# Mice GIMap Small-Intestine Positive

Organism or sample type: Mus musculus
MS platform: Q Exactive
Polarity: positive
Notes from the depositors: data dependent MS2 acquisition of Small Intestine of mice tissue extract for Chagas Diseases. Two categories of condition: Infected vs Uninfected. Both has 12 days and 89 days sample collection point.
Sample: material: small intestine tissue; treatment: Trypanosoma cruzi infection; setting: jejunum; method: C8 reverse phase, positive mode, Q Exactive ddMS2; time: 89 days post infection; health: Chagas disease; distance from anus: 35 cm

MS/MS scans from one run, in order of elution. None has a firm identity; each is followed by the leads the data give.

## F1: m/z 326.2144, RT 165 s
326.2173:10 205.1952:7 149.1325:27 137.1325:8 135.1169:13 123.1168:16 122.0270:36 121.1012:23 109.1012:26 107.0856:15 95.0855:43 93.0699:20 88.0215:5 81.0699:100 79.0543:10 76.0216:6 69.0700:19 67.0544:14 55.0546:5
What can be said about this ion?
Likely S-farnesylcysteine, CC(C)=CCCC(C)=CCCC(C)=CCSCC(N)C(=O)O (C18H31NO2S, [M+H]+). Class: Prenol lipids.
Assigned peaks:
  326.2173 precursor
  205.1952 C15H25+
  149.1325 C11H17+
  137.1325 C10H17+
  135.1169 C10H15+
  123.1168 C9H15+
  122.0270 C3H8NO2S+
  121.1012 C9H13+
  109.1012 C8H13+
  107.0856 C8H11+
  95.0855 C7H11+
  93.0699 C7H9+
  88.0215 C3H6NS+
  81.0699 C6H9+
  79.0543 C6H7+
  76.0216 C2H6NS+
  69.0700 C5H9+
  67.0544 C5H7+
  55.0546 C4H7+
Ranked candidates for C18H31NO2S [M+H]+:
  S-farnesylcysteine, CC(C)=CCCC(C)=CCCC(C)=CCSCC(N)C(=O)O 70%
  CC(C)=CCCC(C)=CCCC(C)=CCNC(CS)C(=O)O 8%
  other 22%

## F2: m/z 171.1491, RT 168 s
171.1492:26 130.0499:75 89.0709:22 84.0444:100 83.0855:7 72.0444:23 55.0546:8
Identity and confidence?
C9H19N2O+; most likely C9H18N2O as [M+H]+. No structure assigned.
Assigned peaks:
  171.1492 precursor
  89.0709 C3H9N2O+ (loss of C6H10)
  84.0444 C4H6NO+ (loss of C5H13N)
  83.0855 C6H11+ (loss of C3H8N2O)
  72.0444 C3H6NO+ (loss of C6H13N)
  55.0546 C4H7+

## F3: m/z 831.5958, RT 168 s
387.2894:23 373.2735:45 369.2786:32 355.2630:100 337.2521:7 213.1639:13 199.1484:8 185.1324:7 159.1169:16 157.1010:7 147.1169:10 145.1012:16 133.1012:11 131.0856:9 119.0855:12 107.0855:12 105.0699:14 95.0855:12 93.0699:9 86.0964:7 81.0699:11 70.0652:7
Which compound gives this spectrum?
By mass alone: 159.1169 C12H15+, 157.1010 C12H13+, 147.1169 C11H15+, 145.1012 C11H13+, 133.1012 C10H13+, 131.0856 C10H11+, 119.0855 C9H11+, 107.0855 C8H11+, 105.0699 C8H9+, 95.0855 C7H11+, 93.0699 C7H9+, 86.0964 C5H12N+, 81.0699 C6H9+, 70.0652 C4H8N+. No formula scored well. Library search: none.

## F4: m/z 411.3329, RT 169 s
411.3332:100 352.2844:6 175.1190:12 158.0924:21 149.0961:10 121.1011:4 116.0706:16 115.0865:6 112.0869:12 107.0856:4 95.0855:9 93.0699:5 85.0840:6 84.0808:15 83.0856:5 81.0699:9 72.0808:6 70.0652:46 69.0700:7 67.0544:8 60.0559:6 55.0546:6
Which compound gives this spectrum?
A weak lead: FA 16:1 amide of arginine, C22H42N4O3, [M+H]+.
Assigned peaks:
  411.3332 precursor
  352.2844 C21H38NO3+ (loss of CH5N3)
  175.1190 C6H15N4O2+
  158.0924 C6H12N3O2+
  149.0961 C10H13O+
  121.1011 C9H13+
  116.0706 C5H10NO2+
  115.0865 C5H11N2O+
  112.0869 C5H10N3+
  107.0856 C8H11+
  95.0855 C7H11+
  93.0699 C7H9+
  84.0808 C5H10N+
  83.0856 C6H11+
  81.0699 C6H9+
  72.0808 C4H10N+
  70.0652 C4H8N+
  69.0700 C5H9+
  67.0544 C5H7+
  55.0546 C4H7+

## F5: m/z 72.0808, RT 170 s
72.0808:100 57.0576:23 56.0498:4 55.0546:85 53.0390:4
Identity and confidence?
Ion formula C4H10N+; adduct and structure open.
Assigned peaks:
  72.0808 precursor
  56.0498 C3H6N+ (loss of CH4)
  55.0546 C4H7+ (loss of NH3)

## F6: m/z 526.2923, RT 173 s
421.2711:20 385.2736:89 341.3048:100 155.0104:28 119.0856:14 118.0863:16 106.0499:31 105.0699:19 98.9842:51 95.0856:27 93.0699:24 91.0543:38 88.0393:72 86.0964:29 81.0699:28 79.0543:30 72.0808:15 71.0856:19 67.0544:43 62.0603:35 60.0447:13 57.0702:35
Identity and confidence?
Tentative composition C27H45NO7P+.
Assigned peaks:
  421.2711 C21H42O6P+
  385.2736 C25H37O3+
  341.3048 C21H41O3+
  155.0104 C3H8O5P+
  119.0856 C9H11+
  118.0863 C5H12NO2+
  106.0499 C3H8NO3+
  105.0699 C8H9+
  98.9842 H4O4P+
  95.0856 C7H11+
  93.0699 C7H9+
  91.0543 C7H7+
  88.0393 C3H6NO2+
  86.0964 C5H12N+
  81.0699 C6H9+
  79.0543 C6H7+
  72.0808 C4H10N+
  71.0856 C5H11+
  67.0544 C5H7+
  62.0603 C2H8NO+
  60.0447 C2H6NO+
  57.0702 C4H9+

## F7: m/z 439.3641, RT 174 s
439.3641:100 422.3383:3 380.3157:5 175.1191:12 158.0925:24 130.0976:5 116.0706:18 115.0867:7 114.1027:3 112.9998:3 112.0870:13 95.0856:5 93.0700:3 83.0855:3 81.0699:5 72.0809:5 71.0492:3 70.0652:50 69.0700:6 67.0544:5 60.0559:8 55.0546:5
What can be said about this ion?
A weak lead: FA 18:1 amide of arginine, C24H46N4O3, [M+H]+.
Assigned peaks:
  439.3641 precursor
  422.3383 C24H44N3O3+ (loss of NH3)
  380.3157 C23H42NO3+ (loss of CH5N3)
  175.1191 C6H15N4O2+
  158.0925 C6H12N3O2+
  130.0976 C5H12N3O+
  116.0706 C5H10NO2+
  115.0867 C5H11N2O+
  114.1027 C5H12N3+
  112.0870 C5H10N3+
  95.0856 C7H11+
  93.0700 C7H9+
  83.0855 C6H11+
  81.0699 C6H9+
  72.0809 C4H10N+
  71.0492 C4H7O+
  70.0652 C4H8N+
  69.0700 C5H9+
  67.0544 C5H7+
  55.0546 C4H7+

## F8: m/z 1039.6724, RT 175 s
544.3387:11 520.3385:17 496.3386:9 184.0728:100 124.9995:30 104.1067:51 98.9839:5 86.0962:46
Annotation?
Tentative composition C52H101N2O14P2+. Class: Glycerophospholipids.
Assigned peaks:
  184.0728 C5H15NO4P+
  124.9995 C2H6O4P+
  104.1067 C5H14NO+
  98.9839 H4O4P+
  86.0962 C5H12N+

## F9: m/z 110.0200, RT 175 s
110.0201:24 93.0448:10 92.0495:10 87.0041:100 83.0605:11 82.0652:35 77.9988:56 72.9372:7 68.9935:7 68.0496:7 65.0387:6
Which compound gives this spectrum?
By mass alone: 65.0387 C5H5+. No formula scored well. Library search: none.

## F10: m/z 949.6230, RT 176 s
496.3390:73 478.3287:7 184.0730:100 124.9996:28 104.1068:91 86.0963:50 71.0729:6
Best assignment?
By mass alone: 104.1068 C5H14NO+, 86.0963 C5H12N+. No formula scored well. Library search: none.

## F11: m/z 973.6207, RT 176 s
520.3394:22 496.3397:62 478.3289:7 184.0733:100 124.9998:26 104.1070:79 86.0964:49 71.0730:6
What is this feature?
By mass alone: 104.1070 C5H14NO+, 86.0964 C5H12N+. No formula scored well. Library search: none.

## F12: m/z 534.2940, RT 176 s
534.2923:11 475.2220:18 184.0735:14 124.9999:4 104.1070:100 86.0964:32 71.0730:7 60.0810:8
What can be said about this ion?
Probably LPC 16:0, C24H50NO7P, as [M+K]+.
Assigned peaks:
  534.2923 precursor
  475.2220 C21H41KO7P+ (loss of C3H9N)
  104.1070 C5H14NO+
  86.0964 C5H12N+
  60.0810 C3H10N+

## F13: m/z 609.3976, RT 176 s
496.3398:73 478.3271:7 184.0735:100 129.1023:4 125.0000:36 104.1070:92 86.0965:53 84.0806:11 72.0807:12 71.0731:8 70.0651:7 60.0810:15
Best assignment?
By mass alone: 104.1070 C5H14NO+, 86.0965 C5H12N+, 84.0806 C5H10N+, 72.0807 C4H10N+, 70.0651 C4H8N+, 60.0810 C3H10N+. No formula scored well. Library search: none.

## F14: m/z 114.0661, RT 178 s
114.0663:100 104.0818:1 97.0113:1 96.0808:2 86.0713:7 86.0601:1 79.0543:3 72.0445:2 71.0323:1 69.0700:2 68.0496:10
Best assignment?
Ion formula C4H8N3O+; adduct and structure open.

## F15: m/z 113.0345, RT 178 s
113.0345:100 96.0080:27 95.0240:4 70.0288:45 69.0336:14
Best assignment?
Tentatively Uracil, O=c1cc[nH]c(=O)[nH]1 or a related isomer (C4H4N2O2, [M+H]+). Class: Diazines.
Assigned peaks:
  113.0345 precursor
  96.0080 C4H2NO2+ (loss of NH3)
  95.0240 C4H3N2O+ (loss of H2O)
  70.0288 C3H4NO+ (loss of HNCO)
Ranked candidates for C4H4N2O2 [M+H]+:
  Uracil, O=c1cc[nH]c(=O)[nH]1 40%
  other 60%

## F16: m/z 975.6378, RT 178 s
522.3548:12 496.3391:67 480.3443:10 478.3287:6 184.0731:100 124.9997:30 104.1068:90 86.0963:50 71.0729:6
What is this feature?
By mass alone: 104.1068 C5H14NO+, 86.0963 C5H12N+. No formula scored well. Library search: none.

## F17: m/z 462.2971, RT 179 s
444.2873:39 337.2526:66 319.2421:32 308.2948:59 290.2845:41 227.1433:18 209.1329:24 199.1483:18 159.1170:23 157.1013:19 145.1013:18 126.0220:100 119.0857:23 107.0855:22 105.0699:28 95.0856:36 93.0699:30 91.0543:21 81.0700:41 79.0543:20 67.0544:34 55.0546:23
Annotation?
A weak lead: LPC 15:1, C23H46NO7P, [M+H-H2O]+. This ion alone may not settle the call.
Assigned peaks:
  444.2873 C23H43NO5P+ (loss of H2O)
  308.2948 C20H38NO+
  290.2845 C20H36N+
  227.1433 C16H19O+
  209.1329 C16H17+
  199.1483 C15H19+
  159.1170 C12H15+
  157.1013 C12H13+
  145.1013 C11H13+
  119.0857 C9H11+
  107.0855 C8H11+
  105.0699 C8H9+
  95.0856 C7H11+
  93.0699 C7H9+
  91.0543 C7H7+
  81.0700 C6H9+
  79.0543 C6H7+
  67.0544 C5H7+
  55.0546 C4H7+

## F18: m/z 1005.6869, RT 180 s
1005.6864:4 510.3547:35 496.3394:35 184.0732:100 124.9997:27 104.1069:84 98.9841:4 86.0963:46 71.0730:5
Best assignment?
By mass alone: 104.1069 C5H14NO+, 86.0963 C5H12N+. No formula scored well. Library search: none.

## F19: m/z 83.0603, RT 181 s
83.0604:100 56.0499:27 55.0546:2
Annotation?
C4H7N2+; most likely C4H6N2 as [M+H]+. No structure assigned. A better scan would help confirm this.
Assigned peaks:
  83.0604 precursor
  56.0499 C3H6N+ (loss of HCN)
Ranked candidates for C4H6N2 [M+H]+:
  Fomepizole, Cc1cn[nH]c1 37%
  4-methylimidazole, Cc1cnc[nH]1 9%
  1-Methylimidazole, Cn1ccnc1 7%
  other 47%

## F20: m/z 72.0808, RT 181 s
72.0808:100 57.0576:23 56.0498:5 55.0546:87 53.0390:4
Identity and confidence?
Ion formula C4H10N+; adduct and structure open.
Assigned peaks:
  72.0808 precursor
  56.0498 C3H6N+ (loss of CH4)
  55.0546 C4H7+ (loss of NH3)

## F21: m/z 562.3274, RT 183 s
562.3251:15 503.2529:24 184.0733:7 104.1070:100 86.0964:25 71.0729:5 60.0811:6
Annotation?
A weak lead: LPC 18:0, C26H54NO7P, [M+K]+.
Assigned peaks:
  562.3251 precursor
  503.2529 C23H45KO7P+ (loss of C3H9N)
  104.1070 C5H14NO+
  86.0964 C5H12N+
  60.0811 C3H10N+

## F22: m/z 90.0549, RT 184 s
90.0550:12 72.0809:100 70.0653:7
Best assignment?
Ion formula C3H8NO2+; adduct and structure open. Some main peaks are unassigned, so the spectrum may be mixed.
